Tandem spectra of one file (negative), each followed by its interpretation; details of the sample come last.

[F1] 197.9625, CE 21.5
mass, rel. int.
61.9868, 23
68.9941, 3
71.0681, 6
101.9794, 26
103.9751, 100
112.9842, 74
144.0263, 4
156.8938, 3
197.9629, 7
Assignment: Likely inorganic or metal-containing ion. Retention 27.2 min.

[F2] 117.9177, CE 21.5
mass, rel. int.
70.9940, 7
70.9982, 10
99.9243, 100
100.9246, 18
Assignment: Likely inorganic or metal-containing ion. This scan alone may not settle the call. The spectrum may be mixed. Retention 27.2 min.

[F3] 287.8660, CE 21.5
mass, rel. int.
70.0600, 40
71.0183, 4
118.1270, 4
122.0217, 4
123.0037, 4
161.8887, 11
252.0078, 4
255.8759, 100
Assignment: Likely inorganic or metal-containing ion. This scan alone may not settle the call. Retention 27.1 min.

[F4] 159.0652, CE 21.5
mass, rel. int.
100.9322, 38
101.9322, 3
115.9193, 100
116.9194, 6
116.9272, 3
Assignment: Likely inorganic or metal-containing ion. The spectrum may be mixed. Retention 27.2 min.

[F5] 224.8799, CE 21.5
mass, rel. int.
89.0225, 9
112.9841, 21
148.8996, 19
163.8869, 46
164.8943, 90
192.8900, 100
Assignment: Likely inorganic or metal-containing ion. Retention 27.2 min.

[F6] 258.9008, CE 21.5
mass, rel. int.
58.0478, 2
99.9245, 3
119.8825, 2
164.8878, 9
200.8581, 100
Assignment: Likely inorganic or metal-containing ion. This scan alone may not settle the call. Retention 27.1 min.

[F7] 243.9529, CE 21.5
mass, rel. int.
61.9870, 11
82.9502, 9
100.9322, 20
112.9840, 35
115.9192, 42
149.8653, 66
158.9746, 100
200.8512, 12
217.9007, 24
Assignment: Likely inorganic or metal-containing ion. Retention 27.1 min.

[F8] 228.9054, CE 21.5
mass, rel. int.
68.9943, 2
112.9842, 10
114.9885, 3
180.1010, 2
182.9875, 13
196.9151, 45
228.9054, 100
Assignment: Likely inorganic or metal-containing ion. Retention 27.2 min.

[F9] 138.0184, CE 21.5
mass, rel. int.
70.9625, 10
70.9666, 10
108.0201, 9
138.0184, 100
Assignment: Likely inorganic or metal-containing ion. Retention 27.1 min.

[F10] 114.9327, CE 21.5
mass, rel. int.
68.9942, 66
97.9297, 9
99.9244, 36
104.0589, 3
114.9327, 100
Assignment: Likely inorganic or metal-containing ion. This scan alone may not settle the call. The spectrum may be mixed. Retention 27.2 min.

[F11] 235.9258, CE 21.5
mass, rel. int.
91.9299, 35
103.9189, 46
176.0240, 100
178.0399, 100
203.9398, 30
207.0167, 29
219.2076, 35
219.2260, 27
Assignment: Likely inorganic or metal-containing ion. This scan alone may not settle the call. Retention 27.2 min.

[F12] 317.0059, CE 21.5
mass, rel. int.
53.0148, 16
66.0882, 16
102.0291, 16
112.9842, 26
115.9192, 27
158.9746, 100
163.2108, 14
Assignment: Likely inorganic or metal-containing ion. This scan alone may not settle the call. Retention 27.2 min.

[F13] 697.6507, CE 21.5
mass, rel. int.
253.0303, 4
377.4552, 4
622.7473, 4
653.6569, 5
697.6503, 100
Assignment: Tentative composition C47H85O3-. This scan alone may not settle the call. Retention 27.2 min.

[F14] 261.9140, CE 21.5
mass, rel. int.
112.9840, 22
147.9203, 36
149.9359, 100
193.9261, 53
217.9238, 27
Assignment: Likely inorganic or metal-containing ion. Retention 27.2 min.

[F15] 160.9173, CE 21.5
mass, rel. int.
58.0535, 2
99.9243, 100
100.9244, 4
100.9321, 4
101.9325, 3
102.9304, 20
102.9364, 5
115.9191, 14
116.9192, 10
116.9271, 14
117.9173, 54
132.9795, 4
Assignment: Likely inorganic or metal-containing ion. The spectrum may be mixed. Retention 27.1 min.

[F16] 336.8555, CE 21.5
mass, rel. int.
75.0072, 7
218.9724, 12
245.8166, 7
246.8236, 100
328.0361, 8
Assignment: Likely inorganic or metal-containing ion. Retention 27.2 min.

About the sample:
Organism: Solanum lycopersicum
MS platform: Thermo Q Exactive Plus Orbitrap
Sample metadata: treatment: hypoxia (48 h waterlogging); material: roots; extract: isopropanol/chloroform/methanol lipid extraction; method: C30 reversed phase, negative mode; strain: Moneymaker; chromatography: Reversed phase; Thermo Accucore C30 (150 x 2.1mm,2.6um)
Title: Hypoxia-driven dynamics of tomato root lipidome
